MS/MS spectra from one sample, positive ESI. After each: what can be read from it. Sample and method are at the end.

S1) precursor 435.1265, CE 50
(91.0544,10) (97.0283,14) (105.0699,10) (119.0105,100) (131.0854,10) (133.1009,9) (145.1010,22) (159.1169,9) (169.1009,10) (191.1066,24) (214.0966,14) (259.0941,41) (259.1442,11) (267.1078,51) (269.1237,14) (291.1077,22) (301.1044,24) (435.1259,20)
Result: Tentative composition C19H24NaO10+.
Assigned peaks: 435.1259: C19H24NaO10+ (precursor); 301.1044: C15H18NaO5+ loss of C4H6O5; 291.1077: C12H19O8+ loss of C7H5NaO2; 267.1078: C10H19O8+ loss of C9H5NaO2; 259.0941: C13H16NaO4+ loss of C6H8O6; 214.0966: C12H15NaO2+•; 191.1066: C12H15O2+; 169.1009: C13H13+; 159.1169: C12H15+; 145.1010: C11H13+; 133.1009: C10H13+; 131.0854: C10H11+; 119.0105: C5H4NaO2+; 105.0699: C8H9+; 97.0283: C5H5O2+; 91.0544: C7H7+

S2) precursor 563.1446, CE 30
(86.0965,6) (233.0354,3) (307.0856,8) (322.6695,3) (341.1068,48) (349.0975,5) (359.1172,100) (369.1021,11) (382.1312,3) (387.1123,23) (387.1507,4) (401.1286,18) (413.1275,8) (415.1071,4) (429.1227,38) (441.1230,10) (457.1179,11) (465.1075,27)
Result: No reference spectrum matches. No formula scored well. Mass differences fit C6H8O6 to 387.1123. By mass alone: 86.0965 C5H12N+.

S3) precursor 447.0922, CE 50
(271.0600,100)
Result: Tentative composition C21H19O11+. Likely class: Flavonoids.
Assigned peaks: 271.0600: C15H11O5+ loss of C6H8O6

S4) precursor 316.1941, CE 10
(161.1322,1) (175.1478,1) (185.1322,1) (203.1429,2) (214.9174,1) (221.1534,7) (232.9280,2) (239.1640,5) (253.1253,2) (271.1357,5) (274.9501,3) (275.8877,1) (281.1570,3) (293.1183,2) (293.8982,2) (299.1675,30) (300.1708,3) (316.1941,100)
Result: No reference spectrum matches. Ranked ion formulas (unconfirmed): C16H30NO3S+ 0.41. Mass differences fit NH3 to 299.1675, H2O + NH3 to 281.1570, C2H7N to 271.1357.

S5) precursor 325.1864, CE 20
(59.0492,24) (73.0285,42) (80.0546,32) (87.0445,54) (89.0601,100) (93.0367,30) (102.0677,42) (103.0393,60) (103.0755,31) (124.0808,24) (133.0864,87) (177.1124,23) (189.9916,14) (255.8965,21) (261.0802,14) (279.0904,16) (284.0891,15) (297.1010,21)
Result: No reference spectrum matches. Ranked ion formulas (unconfirmed): C14H29O8+ 0.39. By mass alone: 133.0864 C6H13O3+, 103.0755 C5H11O2+, 103.0393 C4H7O3+, 89.0601 C4H9O2+, 87.0445 C4H7O2+, 73.0285 C3H5O2+, 59.0492 C3H7O+.

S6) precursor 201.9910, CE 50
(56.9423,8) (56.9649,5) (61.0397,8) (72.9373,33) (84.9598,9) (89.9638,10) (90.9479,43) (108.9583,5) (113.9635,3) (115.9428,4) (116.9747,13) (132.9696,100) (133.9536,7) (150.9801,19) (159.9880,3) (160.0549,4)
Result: Likely inorganic or metal-containing ion.

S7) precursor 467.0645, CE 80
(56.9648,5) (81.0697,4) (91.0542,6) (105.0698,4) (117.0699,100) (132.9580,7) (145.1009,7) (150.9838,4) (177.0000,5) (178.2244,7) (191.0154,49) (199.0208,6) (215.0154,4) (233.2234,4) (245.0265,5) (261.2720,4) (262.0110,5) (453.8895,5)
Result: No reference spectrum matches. No formula scored well. By mass alone: 117.0699 C9H9+, 91.0542 C7H7+.

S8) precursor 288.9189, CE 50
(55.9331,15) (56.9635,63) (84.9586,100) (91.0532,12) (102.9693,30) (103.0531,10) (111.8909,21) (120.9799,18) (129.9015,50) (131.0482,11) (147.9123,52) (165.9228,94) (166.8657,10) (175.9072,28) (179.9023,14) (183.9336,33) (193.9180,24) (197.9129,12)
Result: Likely inorganic or metal-containing ion.

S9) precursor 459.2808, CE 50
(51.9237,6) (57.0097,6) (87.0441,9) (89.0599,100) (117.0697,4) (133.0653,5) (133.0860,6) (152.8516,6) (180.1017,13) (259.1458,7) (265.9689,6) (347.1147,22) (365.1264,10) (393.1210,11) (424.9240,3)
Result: [M+H]+ of C20H42O11, probably decaethylene glycol, OCCOCCOCCOCCOCCOCCOCCOCCOCCOCCO. Likely class: Organooxygen compounds.
Ranked candidates for C20H42O11 [M+H]+: decaethylene glycol, OCCOCCOCCOCCOCCOCCOCCOCCOCCOCCO 0.84; not listed 0.16
Assigned peaks: 133.0860: C6H13O3+ (piece *CCOCCOCCO); 133.0653: C9H9O+; 89.0599: C4H9O2+ (piece *CCOCCO); 87.0441: C4H7O2+

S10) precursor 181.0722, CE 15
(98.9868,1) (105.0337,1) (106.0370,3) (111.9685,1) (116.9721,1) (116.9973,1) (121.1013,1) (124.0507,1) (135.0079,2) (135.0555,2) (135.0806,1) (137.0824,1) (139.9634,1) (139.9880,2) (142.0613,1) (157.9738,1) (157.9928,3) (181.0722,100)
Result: Ion C7H9N4O2+, likely [M+H]+ of C7H8N4O2; structure open.

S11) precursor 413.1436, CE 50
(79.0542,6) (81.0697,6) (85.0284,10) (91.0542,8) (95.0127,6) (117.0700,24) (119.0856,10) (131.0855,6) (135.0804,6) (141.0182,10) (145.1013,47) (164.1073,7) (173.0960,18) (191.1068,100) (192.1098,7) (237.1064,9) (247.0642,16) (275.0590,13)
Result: Tentative composition C17H26NaO10+. This scan alone may not settle the call.
Assigned peaks: 191.1068: C12H15O2+; 173.0960: C12H13O+; 145.1013: C11H13+; 141.0182: C6H5O4+; 135.0804: C9H11O+; 131.0855: C10H11+; 119.0856: C9H11+; 117.0700: C9H9+; 95.0127: C5H3O2+; 91.0542: C7H7+; 85.0284: C4H5O2+; 81.0697: C6H9+; 79.0542: C6H7+

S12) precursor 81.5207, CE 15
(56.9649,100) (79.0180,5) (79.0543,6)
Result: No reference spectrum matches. No formula scored well.

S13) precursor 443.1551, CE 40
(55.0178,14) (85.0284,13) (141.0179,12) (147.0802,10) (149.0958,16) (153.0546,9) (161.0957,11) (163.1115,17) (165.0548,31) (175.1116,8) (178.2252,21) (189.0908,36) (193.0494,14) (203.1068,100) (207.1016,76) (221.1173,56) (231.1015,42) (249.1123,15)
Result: Ion C20H27O11+, likely [M+H]+ of C20H26O11; structure open.
Assigned peaks: 249.1123: C14H17O4+ loss of C6H10O7; 231.1015: C14H15O3+; 221.1173: C13H17O3+; 207.1016: C12H15O3+; 203.1068: C13H15O2+; 193.0494: C10H9O4+; 189.0908: C12H13O2+; 175.1116: C12H15O+; 165.0548: C9H9O3+; 163.1115: C11H15O+; 161.0957: C11H13O+; 153.0546: C8H9O3+; 149.0958: C10H13O+; 147.0802: C10H11O+; 141.0179: C6H5O4+; 85.0284: C4H5O2+; 55.0178: C3H3O+

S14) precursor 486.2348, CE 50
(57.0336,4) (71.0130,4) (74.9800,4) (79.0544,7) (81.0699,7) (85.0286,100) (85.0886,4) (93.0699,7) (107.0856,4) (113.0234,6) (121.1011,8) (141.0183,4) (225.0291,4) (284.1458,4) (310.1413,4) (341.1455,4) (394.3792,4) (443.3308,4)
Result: The ion is C23H36NO10+. This scan alone may not settle the call.
Assigned peaks: 341.1455: C13H25O10+ loss of C10H11N; 141.0183: C6H5O4+; 121.1011: C9H13+; 113.0234: C5H5O3+; 93.0699: C7H9+; 85.0286: C4H5O2+; 81.0699: C6H9+; 79.0544: C6H7+; 71.0130: C3H3O2+; 57.0336: C3H5O+

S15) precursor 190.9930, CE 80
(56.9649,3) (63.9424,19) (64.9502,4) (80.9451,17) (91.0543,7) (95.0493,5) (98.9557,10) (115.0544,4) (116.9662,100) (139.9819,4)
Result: Likely inorganic or metal-containing ion.

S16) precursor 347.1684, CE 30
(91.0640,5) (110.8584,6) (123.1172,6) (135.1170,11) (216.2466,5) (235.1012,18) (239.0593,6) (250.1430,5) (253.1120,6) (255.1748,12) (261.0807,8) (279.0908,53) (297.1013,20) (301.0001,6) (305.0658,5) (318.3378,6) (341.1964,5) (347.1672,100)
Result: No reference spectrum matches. No formula scored well. By mass alone: 135.1170 C10H15+, 123.1172 C9H15+.

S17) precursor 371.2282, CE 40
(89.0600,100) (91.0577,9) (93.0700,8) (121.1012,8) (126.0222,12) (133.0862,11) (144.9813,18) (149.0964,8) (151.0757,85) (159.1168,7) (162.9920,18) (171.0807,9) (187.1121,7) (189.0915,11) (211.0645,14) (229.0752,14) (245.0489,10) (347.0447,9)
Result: Tentative composition C16H35O9+.
Assigned peaks: 189.0915: C12H13O2+ loss of C4H22O7; 187.1121: C13H15O+ loss of C3H20O8; 171.0807: C12H11O+; 159.1168: C12H15+; 151.0757: C9H11O2+; 149.0964: C10H13O+; 133.0862: C6H13O3+; 121.1012: C9H13+; 93.0700: C7H9+; 89.0600: C4H9O2+

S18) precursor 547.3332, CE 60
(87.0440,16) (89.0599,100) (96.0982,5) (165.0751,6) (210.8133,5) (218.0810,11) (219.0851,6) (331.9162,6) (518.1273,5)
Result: [M+H]+ of C24H50O13, probably dodecaethylene glycol, OCCOCCOCCOCCOCCOCCOCCOCCOCCOCCOCCOCCO.
Ranked candidates for C24H50O13 [M+H]+: dodecaethylene glycol, OCCOCCOCCOCCOCCOCCOCCOCCOCCOCCOCCOCCO 0.83; OCCOCCOCCOCCOCCOCCCCOCCOCCOCCOCCOCCOO 0.03; not listed 0.14
Assigned peaks: 165.0751: C6H13O5+; 89.0599: C4H9O2+ (piece *CCOCCO); 87.0440: C4H7O2+

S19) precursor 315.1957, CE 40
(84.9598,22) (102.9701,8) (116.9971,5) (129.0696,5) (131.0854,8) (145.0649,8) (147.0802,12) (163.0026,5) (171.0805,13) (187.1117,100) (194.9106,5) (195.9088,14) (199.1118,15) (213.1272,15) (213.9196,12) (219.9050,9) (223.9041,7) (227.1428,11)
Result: Tentatively CC(C)c1ccc2c(c1)C(=O)CC1C(C)(C(=O)O)CCCC21C or a related isomer (C20H26O3, [M+H]+). Likely class: Prenol lipids.
Assigned peaks: 227.1428: C16H19O+ loss of C4H8O2; 213.1272: C15H17O+ loss of C5H10O2; 199.1118: C14H15O+ loss of C6H12O2; 187.1117: C13H15O+ loss of C7H12O2; 171.0805: C12H11O+ loss of C8H16O2; 147.0802: C10H11O+ loss of C10H16O2; 145.0649: C10H9O+ loss of C10H18O2; 131.0854: C10H11+ loss of C10H16O3; 129.0696: C10H9+ loss of C10H18O3

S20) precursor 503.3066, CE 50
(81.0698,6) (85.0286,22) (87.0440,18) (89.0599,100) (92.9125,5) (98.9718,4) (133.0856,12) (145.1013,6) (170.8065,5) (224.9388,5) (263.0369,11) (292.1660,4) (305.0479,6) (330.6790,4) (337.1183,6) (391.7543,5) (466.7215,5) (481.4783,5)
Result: Tentatively undecaethylene glycol, OCCOCCOCCOCCOCCOCCOCCOCCOCCOCCOCCO (C22H46O12, [M+H]+). This spectrum alone may not be enough to confirm it.
Ranked candidates for C22H46O12 [M+H]+: undecaethylene glycol, OCCOCCOCCOCCOCCOCCOCCOCCOCCOCCOCCO 0.53; not listed 0.47
Assigned peaks: 145.1013: C11H13+; 133.0856: C6H13O3+; 89.0599: C4H9O2+; 87.0440: C4H7O2+; 85.0286: C4H5O2+; 81.0698: C6H9+

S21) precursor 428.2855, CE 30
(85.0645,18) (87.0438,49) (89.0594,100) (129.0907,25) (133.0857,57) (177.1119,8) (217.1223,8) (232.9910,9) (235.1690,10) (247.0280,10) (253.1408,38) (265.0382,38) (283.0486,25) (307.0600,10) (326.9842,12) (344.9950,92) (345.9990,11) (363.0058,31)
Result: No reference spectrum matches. No formula scored well. By mass alone: 133.0857 C6H13O3+, 89.0594 C4H9O2+, 87.0438 C4H7O2+, 85.0645 C5H9O+.

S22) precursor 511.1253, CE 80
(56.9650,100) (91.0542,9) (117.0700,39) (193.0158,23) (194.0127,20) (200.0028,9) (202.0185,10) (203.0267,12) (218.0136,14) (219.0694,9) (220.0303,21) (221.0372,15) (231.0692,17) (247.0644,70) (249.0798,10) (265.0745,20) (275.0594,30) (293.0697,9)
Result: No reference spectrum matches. No formula scored well. By mass alone: 117.0700 C9H9+, 91.0542 C7H7+.

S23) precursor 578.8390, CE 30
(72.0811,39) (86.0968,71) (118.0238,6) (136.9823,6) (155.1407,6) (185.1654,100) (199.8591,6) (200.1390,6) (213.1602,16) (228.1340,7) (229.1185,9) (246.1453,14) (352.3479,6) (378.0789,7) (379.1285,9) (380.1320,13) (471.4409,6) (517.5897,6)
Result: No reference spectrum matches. No formula scored well. By mass alone: 86.0968 C5H12N+, 72.0811 C4H10N+.

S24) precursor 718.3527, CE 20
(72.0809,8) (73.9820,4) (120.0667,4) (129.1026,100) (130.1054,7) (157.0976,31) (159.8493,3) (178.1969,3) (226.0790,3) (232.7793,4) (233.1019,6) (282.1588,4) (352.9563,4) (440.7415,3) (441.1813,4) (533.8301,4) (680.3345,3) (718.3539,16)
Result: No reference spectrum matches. No formula scored well. By mass alone: 157.0976 C7H13N2O2+, 129.1026 C6H13N2O+, 72.0809 C4H10N+.

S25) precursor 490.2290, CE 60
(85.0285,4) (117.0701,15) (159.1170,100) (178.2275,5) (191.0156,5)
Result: Ion C22H36NO11+, likely [M+NH4]+ of C22H32O11; structure open. This scan alone may not settle the call.
Assigned peaks: 159.1170: C12H15+; 117.0701: C9H9+

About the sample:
Source given for the study: Homo sapiens
Project: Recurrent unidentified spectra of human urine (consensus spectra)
